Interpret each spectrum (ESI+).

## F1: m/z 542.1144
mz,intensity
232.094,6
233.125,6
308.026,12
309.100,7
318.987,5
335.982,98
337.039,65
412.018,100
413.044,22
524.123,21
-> Ranked ion formulas (unconfirmed): C30H19F3N3O2S+ (89% of fragment height). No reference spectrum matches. Retention time: 26.9 min. CE 35.

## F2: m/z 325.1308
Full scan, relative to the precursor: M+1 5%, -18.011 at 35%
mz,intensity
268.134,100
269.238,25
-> Ranked ion formulas (unconfirmed): C15H22N2O4P+ (50% of fragment height). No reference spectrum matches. Retention time: 30.0 min. CE 35.

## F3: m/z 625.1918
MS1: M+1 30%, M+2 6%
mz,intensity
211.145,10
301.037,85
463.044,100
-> Ranked ion formulas (unconfirmed): C24H39N2O13P2+ (80% of fragment height). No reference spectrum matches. Retention time: 32.2 min. CE 35.

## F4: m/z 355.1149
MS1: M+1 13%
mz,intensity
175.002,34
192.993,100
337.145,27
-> Best ion formula, uncertain: C18H20NaO6+. A better scan would help confirm this. Much of the strong signal is not assigned to this ion. Retention time: 33.1 min. CE 35.

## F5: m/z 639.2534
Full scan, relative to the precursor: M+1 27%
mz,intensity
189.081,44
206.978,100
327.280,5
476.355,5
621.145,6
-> Ranked ion formulas (unconfirmed): C24H49O15P2+ (64% of fragment height); C29H45NaO12P+ (64% of fragment height). Top candidate: [M+H]+ of C24H48O15P2. Under C24H49O15P2+: assigned ions: 206.978 C5H3O9+, 189.081 C5H19O3P2+. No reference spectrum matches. Retention time: 34.0 min. CE 35.

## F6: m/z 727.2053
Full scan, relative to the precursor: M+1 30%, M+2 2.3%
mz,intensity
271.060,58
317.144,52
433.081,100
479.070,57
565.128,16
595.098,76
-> Ranked ion formulas (unconfirmed): C24H43N2O21S+ (97% of fragment height). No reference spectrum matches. Retention time: 38.3 min. CE 35.

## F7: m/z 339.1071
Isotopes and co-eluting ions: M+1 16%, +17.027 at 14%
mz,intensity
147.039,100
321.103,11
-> Best ion formula, uncertain: C16H19O8+. Much of the strong signal is not assigned to this ion. Retention time: 41.7 min. CE 35.

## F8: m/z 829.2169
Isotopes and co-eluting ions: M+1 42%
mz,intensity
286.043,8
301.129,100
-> Best ion formula, uncertain: C39H41O20+. A better scan would help confirm this. Confidence 0.70. Retention time: 42.7 min. CE 35.
Candidates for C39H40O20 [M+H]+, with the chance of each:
- COc1cc(-c2cc(=O)c3c(O)cc(OC4OC(CO)C(O)C(O)C4OC4OC(COC(C)=O)C(O)C(O)C4OC(=O)C=Cc4ccc(O)c(O)c4)cc3o2)ccc1O: 17%
- other: 83%
Fragment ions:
- m/z 301.129 C14H21O7+

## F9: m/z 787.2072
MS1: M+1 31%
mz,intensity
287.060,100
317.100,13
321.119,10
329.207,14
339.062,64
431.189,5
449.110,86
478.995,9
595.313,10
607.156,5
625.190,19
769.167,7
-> Best ion formula, uncertain: C37H39O19+. Retention time: 44.7 min. CE 35.

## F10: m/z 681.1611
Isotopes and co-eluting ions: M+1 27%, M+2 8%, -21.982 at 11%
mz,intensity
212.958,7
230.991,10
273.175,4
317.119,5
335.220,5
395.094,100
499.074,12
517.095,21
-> Ranked ion formulas (unconfirmed): C22H35N4NaO17P+ (96% of fragment height). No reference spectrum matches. Retention time: 44.8 min. CE 35.

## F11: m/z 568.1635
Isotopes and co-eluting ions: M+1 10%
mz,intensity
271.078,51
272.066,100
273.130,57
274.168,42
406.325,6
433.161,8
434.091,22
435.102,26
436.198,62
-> Ranked ion formulas (unconfirmed): C24H35NNaO9S2+ (91% of fragment height). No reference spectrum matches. Retention time: 45.9 min. CE 35.

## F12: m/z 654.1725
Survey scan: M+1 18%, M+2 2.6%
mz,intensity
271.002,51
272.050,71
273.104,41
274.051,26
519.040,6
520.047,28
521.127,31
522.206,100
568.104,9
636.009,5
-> Ranked ion formulas (unconfirmed): C20H37N3O19P+ (88% of fragment height). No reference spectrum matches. Retention time: 48.0 min. CE 35.

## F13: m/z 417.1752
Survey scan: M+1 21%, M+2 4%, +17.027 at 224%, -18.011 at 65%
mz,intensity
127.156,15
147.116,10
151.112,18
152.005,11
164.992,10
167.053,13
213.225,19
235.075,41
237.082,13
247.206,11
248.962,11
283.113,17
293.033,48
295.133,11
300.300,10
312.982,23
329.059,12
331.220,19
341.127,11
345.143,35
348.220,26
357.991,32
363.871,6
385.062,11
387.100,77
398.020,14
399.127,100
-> No confident formula. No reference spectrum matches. Retention time: 48.8 min. CE 35.

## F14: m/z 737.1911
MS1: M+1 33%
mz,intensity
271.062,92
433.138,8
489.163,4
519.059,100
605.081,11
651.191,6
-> Ranked ion formulas (unconfirmed): C27H38N4O18P+ (96% of fragment height). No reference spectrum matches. Retention time: 50.9 min. CE 35.

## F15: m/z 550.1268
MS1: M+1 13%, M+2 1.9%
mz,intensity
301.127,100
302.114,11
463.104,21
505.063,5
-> Best ion formula, uncertain: C25H25O14+. What was isolated is the M+1 isotope of that ion. Retention time: 51.2 min. CE 35.

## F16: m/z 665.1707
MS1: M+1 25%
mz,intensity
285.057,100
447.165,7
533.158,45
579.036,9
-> No confident formula. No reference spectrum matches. Retention time: 54.6 min. CE 35.

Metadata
Listed for the study as a whole: Petroselinum crispum, blank sample
Acquired on: LTQ-FT (Thermo Fisher Scientific)
Run details: cultivar: Paramount; organism: Petroselinum crispum; tissue: shoot; treatment: greenhouse grown, 15N labeled
Project: LC-MS analysis of parsley
